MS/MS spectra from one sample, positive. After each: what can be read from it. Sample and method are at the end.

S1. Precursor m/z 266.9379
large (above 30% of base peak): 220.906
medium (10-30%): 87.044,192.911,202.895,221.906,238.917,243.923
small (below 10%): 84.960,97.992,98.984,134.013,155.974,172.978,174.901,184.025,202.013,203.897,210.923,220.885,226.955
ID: Reads as inorganic or metal-containing ion. (p = 0.80). Elutes at 3.2 min.

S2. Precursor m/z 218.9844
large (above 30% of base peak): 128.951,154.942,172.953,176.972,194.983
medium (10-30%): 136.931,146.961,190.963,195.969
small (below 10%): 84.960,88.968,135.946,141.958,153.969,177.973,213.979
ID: Reads as inorganic or metal-containing ion. (p = 0.80). Elutes at 3.2 min.

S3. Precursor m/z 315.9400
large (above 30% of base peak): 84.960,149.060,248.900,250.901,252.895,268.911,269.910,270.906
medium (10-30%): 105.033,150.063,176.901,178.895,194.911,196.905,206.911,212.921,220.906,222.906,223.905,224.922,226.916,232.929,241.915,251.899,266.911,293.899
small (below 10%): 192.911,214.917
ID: Reads as inorganic or metal-containing ion. (p = 0.80). Elutes at 3.2 min.

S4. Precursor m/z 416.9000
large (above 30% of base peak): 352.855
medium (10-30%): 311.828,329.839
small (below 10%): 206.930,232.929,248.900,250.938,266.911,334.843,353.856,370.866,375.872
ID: Reads as inorganic or metal-containing ion. (p = 0.80). Elutes at 3.2 min.

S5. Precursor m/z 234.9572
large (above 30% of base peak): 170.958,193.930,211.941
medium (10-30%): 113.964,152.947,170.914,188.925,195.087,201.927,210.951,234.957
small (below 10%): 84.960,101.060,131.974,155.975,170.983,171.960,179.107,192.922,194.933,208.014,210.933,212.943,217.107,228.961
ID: Reads as inorganic or metal-containing ion. (p = 0.80). Elutes at 3.3 min.

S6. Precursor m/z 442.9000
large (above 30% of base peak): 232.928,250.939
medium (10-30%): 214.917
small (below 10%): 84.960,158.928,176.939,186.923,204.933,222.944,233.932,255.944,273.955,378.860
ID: Reads as inorganic or metal-containing ion. (p = 0.80). Elutes at 3.3 min.

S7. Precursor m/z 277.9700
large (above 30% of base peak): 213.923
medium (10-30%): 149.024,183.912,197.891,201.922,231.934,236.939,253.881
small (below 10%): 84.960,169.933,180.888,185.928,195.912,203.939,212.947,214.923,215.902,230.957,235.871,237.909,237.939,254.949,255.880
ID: Reads as inorganic or metal-containing ion. (p = 0.80). Elutes at 3.3 min.

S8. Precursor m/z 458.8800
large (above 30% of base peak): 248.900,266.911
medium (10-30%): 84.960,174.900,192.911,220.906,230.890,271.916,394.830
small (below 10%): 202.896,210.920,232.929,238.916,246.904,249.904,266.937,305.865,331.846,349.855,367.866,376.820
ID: Reads as inorganic or metal-containing ion. (p = 0.80). Elutes at 3.4 min.

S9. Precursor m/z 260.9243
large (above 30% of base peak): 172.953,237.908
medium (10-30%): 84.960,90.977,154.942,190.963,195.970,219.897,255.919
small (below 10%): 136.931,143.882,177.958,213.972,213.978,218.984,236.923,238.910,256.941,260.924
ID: Reads as inorganic or metal-containing ion. (p = 0.80). Elutes at 3.4 min.

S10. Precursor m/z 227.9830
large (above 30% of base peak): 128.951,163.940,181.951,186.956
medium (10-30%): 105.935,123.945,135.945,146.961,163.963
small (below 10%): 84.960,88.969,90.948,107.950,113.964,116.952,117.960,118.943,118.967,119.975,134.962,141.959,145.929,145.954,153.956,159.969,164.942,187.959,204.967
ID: Reads as inorganic or metal-containing ion. (p = 0.80). Elutes at 3.4 min.

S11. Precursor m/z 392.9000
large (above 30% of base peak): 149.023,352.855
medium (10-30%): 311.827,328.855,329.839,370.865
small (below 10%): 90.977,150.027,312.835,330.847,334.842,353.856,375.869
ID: Reads as inorganic or metal-containing ion. (p = 0.80). Elutes at 3.5 min.

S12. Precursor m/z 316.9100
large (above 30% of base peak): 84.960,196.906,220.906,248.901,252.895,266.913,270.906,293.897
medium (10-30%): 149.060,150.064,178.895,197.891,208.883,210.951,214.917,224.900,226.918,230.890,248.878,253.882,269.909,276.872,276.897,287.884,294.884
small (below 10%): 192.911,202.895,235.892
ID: Reads as inorganic or metal-containing ion. (p = 0.80). Elutes at 3.5 min.

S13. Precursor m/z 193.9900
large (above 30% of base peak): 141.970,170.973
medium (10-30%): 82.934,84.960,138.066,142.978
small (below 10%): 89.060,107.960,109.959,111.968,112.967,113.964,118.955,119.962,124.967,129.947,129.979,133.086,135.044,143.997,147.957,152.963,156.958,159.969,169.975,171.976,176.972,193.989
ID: Reads as inorganic or metal-containing ion. (p = 0.80). Elutes at 3.6 min.

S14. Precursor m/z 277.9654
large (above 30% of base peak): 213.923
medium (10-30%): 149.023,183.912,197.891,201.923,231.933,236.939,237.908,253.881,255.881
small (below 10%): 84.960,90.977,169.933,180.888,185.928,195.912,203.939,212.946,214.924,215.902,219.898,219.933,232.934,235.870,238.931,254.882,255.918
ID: Reads as inorganic or metal-containing ion. (p = 0.80). Elutes at 3.6 min.

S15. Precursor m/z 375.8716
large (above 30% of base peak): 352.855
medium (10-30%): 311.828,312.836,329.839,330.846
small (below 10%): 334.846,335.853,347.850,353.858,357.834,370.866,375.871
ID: Reads as inorganic or metal-containing ion. (p = 0.80). Elutes at 3.7 min.

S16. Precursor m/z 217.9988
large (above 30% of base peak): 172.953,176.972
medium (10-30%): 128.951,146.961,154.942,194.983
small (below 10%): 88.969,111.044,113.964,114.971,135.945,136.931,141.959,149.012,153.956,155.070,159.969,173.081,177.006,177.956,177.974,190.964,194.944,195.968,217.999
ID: Reads as inorganic or metal-containing ion. (p = 0.80). Elutes at 3.7 min.

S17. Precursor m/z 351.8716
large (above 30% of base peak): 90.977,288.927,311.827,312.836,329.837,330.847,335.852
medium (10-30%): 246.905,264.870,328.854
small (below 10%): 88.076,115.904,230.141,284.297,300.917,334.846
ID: Reads as inorganic or metal-containing ion. A better scan would help confirm this. (p = 0.71). Elutes at 3.7 min.

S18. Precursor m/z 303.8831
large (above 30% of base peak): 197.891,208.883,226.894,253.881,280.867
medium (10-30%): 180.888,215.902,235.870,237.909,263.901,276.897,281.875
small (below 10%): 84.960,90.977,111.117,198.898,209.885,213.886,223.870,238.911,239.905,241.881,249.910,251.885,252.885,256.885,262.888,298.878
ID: Reads as inorganic or metal-containing ion. (p = 0.80). Elutes at 3.7 min.

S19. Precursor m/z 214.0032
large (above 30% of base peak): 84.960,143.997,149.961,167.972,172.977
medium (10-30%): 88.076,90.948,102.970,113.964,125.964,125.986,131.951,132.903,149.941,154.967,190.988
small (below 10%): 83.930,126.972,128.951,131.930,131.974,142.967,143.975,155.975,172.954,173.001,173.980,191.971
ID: Reads as inorganic or metal-containing ion. (p = 0.80). Elutes at 3.7 min.

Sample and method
Acquired on: Q Exactive
Run type: blank
Study: ONR RatStudy
